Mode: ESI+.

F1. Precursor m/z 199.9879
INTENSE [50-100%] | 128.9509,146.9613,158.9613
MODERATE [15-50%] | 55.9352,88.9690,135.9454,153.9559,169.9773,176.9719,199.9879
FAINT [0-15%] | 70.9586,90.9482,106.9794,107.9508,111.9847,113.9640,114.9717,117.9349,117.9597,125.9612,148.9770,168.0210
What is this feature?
Reads as inorganic or metal-containing ion. It comes off at 6.3 min.

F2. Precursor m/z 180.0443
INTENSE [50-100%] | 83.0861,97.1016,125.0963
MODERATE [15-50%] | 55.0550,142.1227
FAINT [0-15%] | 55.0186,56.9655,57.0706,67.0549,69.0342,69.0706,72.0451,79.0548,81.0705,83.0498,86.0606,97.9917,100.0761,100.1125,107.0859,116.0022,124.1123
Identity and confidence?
Reads as calcium adduct ion (CaC6H10N3O+). This scan alone may not settle the call. It comes off at 6.3 min.

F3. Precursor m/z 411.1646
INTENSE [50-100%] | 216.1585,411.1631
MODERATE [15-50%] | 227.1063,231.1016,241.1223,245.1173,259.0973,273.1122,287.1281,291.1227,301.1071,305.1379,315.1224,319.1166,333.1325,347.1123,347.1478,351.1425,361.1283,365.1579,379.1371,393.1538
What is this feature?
Precursor loses C6H12O6 to 231.1016. It comes off at 6.3 min.

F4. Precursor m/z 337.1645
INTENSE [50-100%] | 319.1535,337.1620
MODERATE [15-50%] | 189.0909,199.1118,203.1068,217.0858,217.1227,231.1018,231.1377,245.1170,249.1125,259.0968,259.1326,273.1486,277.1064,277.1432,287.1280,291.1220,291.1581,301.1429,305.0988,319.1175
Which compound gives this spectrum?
Precursor loses C2H4O2 to 277.1432, CH2O2 + H2O to 273.1486. It comes off at 6.3 min.

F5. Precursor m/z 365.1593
INTENSE [50-100%] | 365.1585 [C19H25O7+ precursor]
MODERATE [15-50%] | 227.1065 [C15H15O2+],231.1012 [C14H15O3+],241.1223 [C16H17O2+],245.1171 [C15H17O3+],259.1329 [C16H19O3+],269.1172 [C17H17O3+],273.1118 [C16H17O4+],287.1277 [C17H19O4+],301.1437 [C18H21O4+],305.1375,315.1221,319.1538 [C18H23O5+],329.1391 [C19H21O5+],333.1314,347.1482,347.1850
FAINT [0-15%] | 199.1118 [C14H15O+],217.0862 [C13H13O3+],231.1381 [C15H19O2+],255.1015 [C16H15O3+],291.1221
Which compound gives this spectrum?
Ion C19H25O7+, likely [M+H]+ of C19H24O7; structure open. It comes off at 6.3 min.

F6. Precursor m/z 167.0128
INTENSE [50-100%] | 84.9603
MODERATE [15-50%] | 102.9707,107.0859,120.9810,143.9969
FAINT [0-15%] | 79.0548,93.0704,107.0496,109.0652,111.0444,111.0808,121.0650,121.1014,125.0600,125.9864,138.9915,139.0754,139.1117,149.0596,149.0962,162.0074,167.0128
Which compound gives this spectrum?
Reads as calcium adduct ion (CaC5H7N2O2+). It comes off at 6.4 min.

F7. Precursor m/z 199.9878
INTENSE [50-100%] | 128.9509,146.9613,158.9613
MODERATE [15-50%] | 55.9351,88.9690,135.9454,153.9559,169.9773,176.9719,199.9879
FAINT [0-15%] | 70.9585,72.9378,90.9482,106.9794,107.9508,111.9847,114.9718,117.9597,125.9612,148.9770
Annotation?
Reads as inorganic or metal-containing ion. It comes off at 6.4 min.

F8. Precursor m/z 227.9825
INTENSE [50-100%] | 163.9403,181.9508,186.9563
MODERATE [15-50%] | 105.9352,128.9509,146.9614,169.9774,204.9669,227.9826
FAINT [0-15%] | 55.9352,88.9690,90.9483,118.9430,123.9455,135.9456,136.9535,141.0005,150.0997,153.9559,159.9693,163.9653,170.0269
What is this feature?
Reads as inorganic or metal-containing ion. It comes off at 6.4 min.

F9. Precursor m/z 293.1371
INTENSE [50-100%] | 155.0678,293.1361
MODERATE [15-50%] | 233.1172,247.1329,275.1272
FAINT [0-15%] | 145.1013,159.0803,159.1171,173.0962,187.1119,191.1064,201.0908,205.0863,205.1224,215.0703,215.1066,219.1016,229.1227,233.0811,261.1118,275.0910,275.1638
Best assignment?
Precursor loses H2O to 275.1272, CH4O to 261.1118, CH2O2 to 247.1329, C2H4O2 to 233.1172. Small ions: 159.1171 C12H15+, 159.0803 C11H11O+, 145.1013 C11H13+. It comes off at 6.4 min.

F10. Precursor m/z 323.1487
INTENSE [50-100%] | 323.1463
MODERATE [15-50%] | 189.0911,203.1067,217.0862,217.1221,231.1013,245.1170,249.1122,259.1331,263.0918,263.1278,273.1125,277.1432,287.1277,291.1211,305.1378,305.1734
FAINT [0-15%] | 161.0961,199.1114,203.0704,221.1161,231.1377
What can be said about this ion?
Precursor loses 2 H2O to 287.1277, CH2O2 to 277.1432, C2H4O2 to 263.1278, CH2O2 + H2O to 259.1331. Small ions: 161.0961 C11H13O+. It comes off at 6.4 min.

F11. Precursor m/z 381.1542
INTENSE [50-100%] | 381.1531 [C19H25O8+ precursor]
MODERATE [15-50%] | 215.1067 [C14H15O2+],218.0318,229.0861 [C14H13O3+],243.1012 [C15H15O3+],257.1175 [C16H17O3+],261.1122 [C15H17O4+],271.0960,275.1277 [C16H19O4+],285.1120 [C17H17O4+],289.1062,289.1433 [C17H21O4+],303.1226 [C17H19O5+],303.1585,317.1381 [C18H21O5+],321.1322,331.1175 [C18H19O6+],335.1479,345.1694,349.1270,363.1424,363.1802
Annotation?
Ion C19H25O8+, likely [M+H]+ of C19H24O8; structure open. It comes off at 6.4 min.

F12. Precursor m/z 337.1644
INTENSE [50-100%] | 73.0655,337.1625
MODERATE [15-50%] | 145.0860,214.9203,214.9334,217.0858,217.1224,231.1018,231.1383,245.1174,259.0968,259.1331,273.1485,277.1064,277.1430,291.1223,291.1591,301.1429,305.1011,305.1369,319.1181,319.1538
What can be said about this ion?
Precursor loses H2O to 319.1538, CH2O2 to 291.1591, C2H4O2 to 277.1430, CH2O2 + H2O to 273.1485. Small ions: 145.0860 C7H13O3+. It comes off at 6.5 min.

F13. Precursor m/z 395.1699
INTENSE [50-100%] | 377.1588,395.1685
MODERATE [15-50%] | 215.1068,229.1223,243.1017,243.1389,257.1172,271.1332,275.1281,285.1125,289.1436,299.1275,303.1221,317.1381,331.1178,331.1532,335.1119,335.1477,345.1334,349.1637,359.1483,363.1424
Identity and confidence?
Precursor loses C6H12O6 to 215.1068. It comes off at 6.6 min.

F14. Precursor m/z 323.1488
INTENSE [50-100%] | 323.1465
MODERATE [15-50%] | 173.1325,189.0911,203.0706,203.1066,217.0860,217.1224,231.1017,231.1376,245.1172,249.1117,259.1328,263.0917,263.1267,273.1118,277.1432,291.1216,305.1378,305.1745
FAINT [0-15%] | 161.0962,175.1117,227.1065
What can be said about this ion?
Precursor loses CH2O2 to 277.1432, CH2O2 + H2O to 259.1328, C6H10O5 to 161.0962. Small ions: 173.1325 C13H17+. It comes off at 6.6 min.

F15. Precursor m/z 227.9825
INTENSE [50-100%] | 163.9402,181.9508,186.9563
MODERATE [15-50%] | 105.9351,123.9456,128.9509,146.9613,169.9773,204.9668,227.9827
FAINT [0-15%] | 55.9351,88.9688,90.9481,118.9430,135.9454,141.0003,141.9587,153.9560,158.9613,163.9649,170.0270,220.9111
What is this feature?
Reads as inorganic or metal-containing ion. It comes off at 6.6 min.

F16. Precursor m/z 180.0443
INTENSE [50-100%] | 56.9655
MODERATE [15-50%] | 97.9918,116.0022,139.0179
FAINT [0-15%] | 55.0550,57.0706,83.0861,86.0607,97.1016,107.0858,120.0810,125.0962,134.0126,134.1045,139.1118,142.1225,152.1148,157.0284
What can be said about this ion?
Reads as calcium adduct ion (CaC6H10N3O+). It comes off at 6.6 min.

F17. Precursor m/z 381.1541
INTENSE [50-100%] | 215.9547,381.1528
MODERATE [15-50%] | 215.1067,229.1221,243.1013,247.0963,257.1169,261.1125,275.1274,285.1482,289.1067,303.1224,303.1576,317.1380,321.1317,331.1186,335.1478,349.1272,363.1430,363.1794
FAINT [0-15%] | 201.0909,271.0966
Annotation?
Precursor loses CH2O2 + H2O to 317.1380, C6H12O6 to 201.0909. It comes off at 6.6 min.

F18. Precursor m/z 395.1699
INTENSE [50-100%] | 377.1583,395.1687 [C20H27O8+ precursor]
MODERATE [15-50%] | 215.1066 [C14H15O2+],218.0081,229.1225 [C15H17O2+],243.1017 [C15H15O3+],243.1376 [C16H19O2+],257.1170 [C16H17O3+],271.0968,271.1327 [C17H19O3+],275.1282 [C16H19O4+],285.1117,289.1431 [C17H21O4+],299.1277 [C18H19O4+],303.1230 [C17H19O5+],303.1591 [C18H23O4+],317.1382 [C18H21O5+],331.1536,335.1474,345.1331 [C19H21O6+],349.1644 [C19H25O6+],363.1434
What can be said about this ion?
Ion C20H27O8+, likely [M+H]+ of C20H26O8; structure open. It comes off at 6.7 min.

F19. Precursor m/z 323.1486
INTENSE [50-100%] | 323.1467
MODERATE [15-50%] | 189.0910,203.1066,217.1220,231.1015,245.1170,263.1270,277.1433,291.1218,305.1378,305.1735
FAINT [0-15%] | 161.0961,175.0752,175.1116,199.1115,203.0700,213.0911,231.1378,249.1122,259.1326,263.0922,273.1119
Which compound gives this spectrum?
Precursor loses H2O to 305.1378, CH2O2 to 277.1433, CH2O2 + H2O to 259.1326, C6H10O5 to 161.0961. Small ions: 161.0961 C11H13O+. It comes off at 6.7 min.

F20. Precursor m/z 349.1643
INTENSE [50-100%] | 349.1637 [C19H25O6+ precursor]
MODERATE [15-50%] | 229.1223 [C15H17O2+],243.1017 [C15H15O3+],243.1380 [C16H19O2+],257.1171 [C16H17O3+],271.1327 [C17H19O3+],285.1483 [C18H21O3+],289.1427,303.1228 [C17H19O5+],303.1591 [C18H23O4+],317.1369,331.1536,331.1894
FAINT [0-15%] | 215.1069 [C14H15O2+],229.0860 [C14H13O3+],257.1531,271.0964 [C16H15O4+],275.1269,289.1064,299.1274,313.1438 [C19H21O4+],317.1015
Annotation?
Ion C19H25O6+, likely [M+H]+ of C19H24O6; structure open. It comes off at 6.7 min.

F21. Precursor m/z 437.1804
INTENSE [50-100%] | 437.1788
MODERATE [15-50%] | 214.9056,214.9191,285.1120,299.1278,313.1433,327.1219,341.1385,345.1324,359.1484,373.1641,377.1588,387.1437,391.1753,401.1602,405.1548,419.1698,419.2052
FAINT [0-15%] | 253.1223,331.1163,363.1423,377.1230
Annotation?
Precursor loses CH4O to 405.1548, 2 H2O to 401.1602, CH2O2 to 391.1753. It comes off at 6.7 min.

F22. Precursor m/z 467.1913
INTENSE [50-100%] | 467.1901 [C23H31O10+ precursor]
MODERATE [15-50%] | 220.9354,269.1175 [C17H17O3+],283.1329 [C18H19O3+],311.1278,329.1386 [C19H21O5+],339.1230 [C20H19O5+],343.1179,343.1548 [C20H23O5+],357.1332 [C20H21O6+],371.1126 [C20H19O7+],371.1490 [C21H23O6+],375.1443 [C20H23O7+],385.1637,389.1236 [C20H21O8+],389.1597 [C21H25O7+],399.1438 [C22H23O7+],403.1389 [C21H23O8+],403.1749 [C22H27O7+],417.1550 [C22H25O8+],431.1696 [C23H27O8+],435.1661 [C22H27O9+]
What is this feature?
Ion C23H31O10+, likely [M+H]+ of C23H30O10; structure open. It comes off at 6.7 min.

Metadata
Species named by the depositors: Synechococcus and Environmental
Instrument: Q-Exactive HF
Preparation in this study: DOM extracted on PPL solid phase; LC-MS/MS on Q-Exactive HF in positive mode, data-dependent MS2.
Method: Q-Exactive HF, positive mode, MS2
Data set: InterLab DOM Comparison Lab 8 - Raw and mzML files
Keywords: InterLab DOM Samples
